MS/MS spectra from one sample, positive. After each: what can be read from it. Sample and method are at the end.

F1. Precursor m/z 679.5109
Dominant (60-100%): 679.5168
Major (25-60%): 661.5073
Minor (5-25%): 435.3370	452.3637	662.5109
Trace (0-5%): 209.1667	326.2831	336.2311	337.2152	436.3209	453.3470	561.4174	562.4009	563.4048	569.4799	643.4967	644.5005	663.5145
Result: Ion formula probably C36H67N6O6+. Retention 45.6 min.

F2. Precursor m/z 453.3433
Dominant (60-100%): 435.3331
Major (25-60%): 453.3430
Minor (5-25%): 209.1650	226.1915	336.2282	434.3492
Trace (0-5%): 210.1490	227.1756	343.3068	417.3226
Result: Tentatively O=C1CCCCC(=O)NCCCCCCNC(=O)CCCCC(=O)NCCCCCCN1 (C24H44N4O4, [M+H]+). Class: Lactams. Retention 45.6 min.
Peaks: 209.1650 C12H21N2O+ | 210.1490 C12H20NO2+ | 226.1915 C12H24N3O+ | 336.2282 C18H30N3O3+ | 343.3068 C18H39N4O2+ | 435.3331 C24H43N4O3+ | 453.3430 precursor
Candidates for C24H44N4O4 [M+H]+, with the chance of each: 0.64 O=C1CCCCC(=O)NCCCCCCNC(=O)CCCCC(=O)NCCCCCCN1 | 0.08 O=C1CCCCCNC(=O)CCCCCNC(=O)CCCCCNC(=O)CCCCCN1 | 0.28 not listed

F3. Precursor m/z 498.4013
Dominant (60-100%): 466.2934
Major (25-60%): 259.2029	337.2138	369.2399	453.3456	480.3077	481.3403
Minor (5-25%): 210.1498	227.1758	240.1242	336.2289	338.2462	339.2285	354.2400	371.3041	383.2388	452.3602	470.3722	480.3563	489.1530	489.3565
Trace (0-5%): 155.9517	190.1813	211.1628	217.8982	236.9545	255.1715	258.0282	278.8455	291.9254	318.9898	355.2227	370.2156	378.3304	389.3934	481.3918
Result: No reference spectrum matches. No formula scored well. Precursor loses C2H4 to 470.3722, C2H7N to 453.3456. Retention 45.7 min.

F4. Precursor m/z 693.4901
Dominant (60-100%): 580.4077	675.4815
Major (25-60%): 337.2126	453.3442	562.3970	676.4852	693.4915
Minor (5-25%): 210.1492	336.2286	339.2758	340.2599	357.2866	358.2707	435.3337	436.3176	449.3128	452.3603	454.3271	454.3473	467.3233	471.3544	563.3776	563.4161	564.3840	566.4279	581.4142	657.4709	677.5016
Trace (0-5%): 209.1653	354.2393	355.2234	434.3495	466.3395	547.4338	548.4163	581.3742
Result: Ion formula probably C36H65N6O7+. Retention 45.8 min.
Peaks: 209.1653 C12H21N2O+ | 210.1492 C12H20NO2+ | 336.2286 C18H30N3O3+ | 339.2758 C18H35N4O2+ | 340.2599 C18H34N3O3+ | 354.2393 C18H32N3O4+ | 357.2866 C18H37N4O3+ | 358.2707 C18H36N3O4+ | 436.3176 C24H42N3O4+ | 449.3128 C24H41N4O4+ | 453.3442 C24H45N4O4+ | 454.3271 C24H44N3O5+ | 466.3395 C24H44N5O4+ | 467.3233 C24H43N4O5+ | 471.3544 C24H47N4O5+ | 548.4163 C30H54N5O4+ | 563.3776 C30H51N4O6+ | 657.4709 C36H61N6O5+ | 675.4815 C36H63N6O6+ | 676.4852 C36H64N6O6+• | 693.4915 precursor

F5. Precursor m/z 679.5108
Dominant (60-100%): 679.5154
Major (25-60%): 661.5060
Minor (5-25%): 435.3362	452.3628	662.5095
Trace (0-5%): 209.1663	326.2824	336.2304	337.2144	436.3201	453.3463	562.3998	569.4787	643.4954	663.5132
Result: Ion formula probably C36H67N6O6+. Retention 46.1 min.

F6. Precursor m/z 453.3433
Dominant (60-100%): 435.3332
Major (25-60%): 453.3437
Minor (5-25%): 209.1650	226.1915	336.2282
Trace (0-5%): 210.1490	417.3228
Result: Tentatively O=C1CCCCC(=O)NCCCCCCNC(=O)CCCCC(=O)NCCCCCCN1 (C24H44N4O4, [M+H]+). Class: Lactams. Retention 46.2 min.
Peaks: 209.1650 C12H21N2O+ | 226.1915 C12H24N3O+ | 336.2282 C18H30N3O3+ | 435.3332 C24H43N4O3+ | 453.3437 precursor
Candidates for C24H44N4O4 [M+H]+, with the chance of each: 0.64 O=C1CCCCC(=O)NCCCCCCNC(=O)CCCCC(=O)NCCCCCCN1 | 0.08 O=C1CCCCCNC(=O)CCCCCNC(=O)CCCCCNC(=O)CCCCCN1 | 0.28 not listed

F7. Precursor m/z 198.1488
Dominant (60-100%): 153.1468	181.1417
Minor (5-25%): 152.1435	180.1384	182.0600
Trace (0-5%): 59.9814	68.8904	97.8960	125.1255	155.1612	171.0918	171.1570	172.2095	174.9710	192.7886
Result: Likely formula C11H19NO2 ([M+H]+, ion C11H20NO2+). Much of the strong signal is not assigned to this ion. Retention 46.3 min.

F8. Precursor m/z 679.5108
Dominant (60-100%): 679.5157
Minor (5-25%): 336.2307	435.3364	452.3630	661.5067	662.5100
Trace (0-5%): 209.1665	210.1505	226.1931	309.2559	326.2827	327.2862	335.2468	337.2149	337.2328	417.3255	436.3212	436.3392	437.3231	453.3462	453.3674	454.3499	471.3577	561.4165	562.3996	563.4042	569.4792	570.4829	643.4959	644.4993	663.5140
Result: Likely formula C36H66N6O6 ([M+H]+, ion C36H67N6O6+). Retention 46.4 min.
Peaks: 309.2559 C23H33+ | 326.2827 C23H36N+ | 435.3364 C26H45NO4+• | 436.3212 C26H44O5+• | 453.3462 C24H45N4O4+ | 471.3577 C29H47N2O3+ | 644.4993 C36H64N6O4+• | 679.5157 precursor
Candidates for C36H66N6O6 [M+H]+, with the chance of each: 0.17 O=C1CCCCC(=O)NCCCCCCNC(=O)CCCCC(=O)NCCCCCCNC(=O)CCCCC(=O)NCCCCCCN1 | 0.83 not listed

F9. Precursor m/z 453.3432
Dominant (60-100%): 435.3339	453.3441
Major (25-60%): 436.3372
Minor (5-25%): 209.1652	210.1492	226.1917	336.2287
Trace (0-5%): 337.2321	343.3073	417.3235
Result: Tentatively O=C1CCCCC(=O)NCCCCCCNC(=O)CCCCC(=O)NCCCCCCN1 (C24H44N4O4, [M+H]+). Class: Lactams. Retention 46.7 min.
Peaks: 209.1652 C12H21N2O+ | 210.1492 C12H20NO2+ | 226.1917 C12H24N3O+ | 336.2287 C18H30N3O3+ | 435.3339 C24H43N4O3+ | 453.3441 precursor
Candidates for C24H44N4O4 [M+H]+, with the chance of each: 0.65 O=C1CCCCC(=O)NCCCCCCNC(=O)CCCCC(=O)NCCCCCCN1 | 0.08 O=C1CCCCCNC(=O)CCCCCNC(=O)CCCCCNC(=O)CCCCCN1 | 0.27 not listed

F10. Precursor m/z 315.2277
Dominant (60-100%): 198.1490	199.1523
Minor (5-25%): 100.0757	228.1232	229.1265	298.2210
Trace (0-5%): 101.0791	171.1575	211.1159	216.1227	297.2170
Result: The ion is C16H31N2O4+. This scan alone may not settle the call. Much of the strong signal is not assigned to this ion. Retention 47.0 min.

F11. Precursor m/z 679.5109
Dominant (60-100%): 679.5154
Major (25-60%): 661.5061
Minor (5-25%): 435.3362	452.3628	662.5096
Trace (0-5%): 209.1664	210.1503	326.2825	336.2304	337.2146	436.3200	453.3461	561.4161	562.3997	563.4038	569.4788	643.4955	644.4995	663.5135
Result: Ion formula probably C36H67N6O6+. Retention 47.2 min.

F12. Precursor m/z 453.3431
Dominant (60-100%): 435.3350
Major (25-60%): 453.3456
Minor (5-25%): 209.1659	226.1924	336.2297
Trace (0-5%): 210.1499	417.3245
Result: Tentatively O=C1CCCCC(=O)NCCCCCCNC(=O)CCCCC(=O)NCCCCCCN1 (C24H44N4O4, [M+H]+). Class: Lactams. Retention 47.3 min.
Peaks: 209.1659 C12H21N2O+ | 226.1924 C12H24N3O+ | 435.3350 C24H43N4O3+ | 453.3456 precursor
Candidates for C24H44N4O4 [M+H]+, with the chance of each: 0.64 O=C1CCCCC(=O)NCCCCCCNC(=O)CCCCC(=O)NCCCCCCN1 | 0.08 O=C1CCCCCNC(=O)CCCCCNC(=O)CCCCCNC(=O)CCCCCN1 | 0.28 not listed

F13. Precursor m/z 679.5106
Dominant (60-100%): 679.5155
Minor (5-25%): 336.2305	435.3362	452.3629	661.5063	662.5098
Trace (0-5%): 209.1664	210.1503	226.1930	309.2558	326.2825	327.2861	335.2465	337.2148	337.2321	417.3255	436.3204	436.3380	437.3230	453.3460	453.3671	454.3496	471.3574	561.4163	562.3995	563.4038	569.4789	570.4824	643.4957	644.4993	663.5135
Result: Likely formula C36H66N6O6 ([M+H]+, ion C36H67N6O6+). Retention 47.6 min.
Peaks: 210.1503 C12H20NO2+ | 435.3362 C26H45NO4+• | 436.3204 C26H44O5+• | 453.3460 C24H45N4O4+ | 679.5155 precursor
Candidates for C36H66N6O6 [M+H]+, with the chance of each: 0.17 O=C1CCCCC(=O)NCCCCCCNC(=O)CCCCC(=O)NCCCCCCNC(=O)CCCCC(=O)NCCCCCCN1 | 0.83 not listed

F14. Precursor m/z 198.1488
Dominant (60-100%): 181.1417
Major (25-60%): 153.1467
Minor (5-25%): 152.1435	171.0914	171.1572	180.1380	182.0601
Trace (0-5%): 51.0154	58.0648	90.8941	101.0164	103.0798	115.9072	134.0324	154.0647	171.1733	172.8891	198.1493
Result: Likely formula C11H19NO2 ([M+H]+, ion C11H20NO2+). Much of the strong signal is not assigned to this ion. Retention 47.6 min.

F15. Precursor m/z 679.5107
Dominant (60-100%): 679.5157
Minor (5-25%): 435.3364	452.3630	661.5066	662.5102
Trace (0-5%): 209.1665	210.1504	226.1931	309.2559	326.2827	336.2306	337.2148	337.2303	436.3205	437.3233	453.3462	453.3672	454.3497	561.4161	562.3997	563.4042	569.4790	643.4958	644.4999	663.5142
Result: Likely formula C36H66N6O6 ([M+H]+, ion C36H67N6O6+). Retention 48.3 min.
Peaks: 326.2827 C23H36N+ | 435.3364 C26H45NO4+• | 436.3205 C26H44O5+• | 453.3462 C24H45N4O4+ | 679.5157 precursor
Candidates for C36H66N6O6 [M+H]+, with the chance of each: 0.17 O=C1CCCCC(=O)NCCCCCCNC(=O)CCCCC(=O)NCCCCCCNC(=O)CCCCC(=O)NCCCCCCN1 | 0.83 not listed

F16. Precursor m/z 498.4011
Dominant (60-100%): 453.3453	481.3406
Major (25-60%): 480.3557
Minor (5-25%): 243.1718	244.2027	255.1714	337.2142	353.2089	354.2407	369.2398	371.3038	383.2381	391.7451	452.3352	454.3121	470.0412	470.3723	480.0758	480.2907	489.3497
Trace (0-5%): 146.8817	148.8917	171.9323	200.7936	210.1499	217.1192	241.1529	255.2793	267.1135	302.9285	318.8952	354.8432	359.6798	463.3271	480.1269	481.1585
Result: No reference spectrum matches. No formula scored well. Precursor loses C2H4 to 470.3723, C2H7N to 453.3453. Retention 48.4 min.

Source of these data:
Source given for the study: environmental samples
Instrument: LTQ Orbitrap Velos Pro
Preparation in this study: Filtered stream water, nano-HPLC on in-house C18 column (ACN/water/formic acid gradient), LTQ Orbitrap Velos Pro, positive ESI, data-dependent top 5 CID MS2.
Material: stream water
Time: day 0
Microcosm type: abiotic
Setting: Alex Branch stream
Health: hydraulic fracturing impacted
Treatment: DBNPA biocide
Title: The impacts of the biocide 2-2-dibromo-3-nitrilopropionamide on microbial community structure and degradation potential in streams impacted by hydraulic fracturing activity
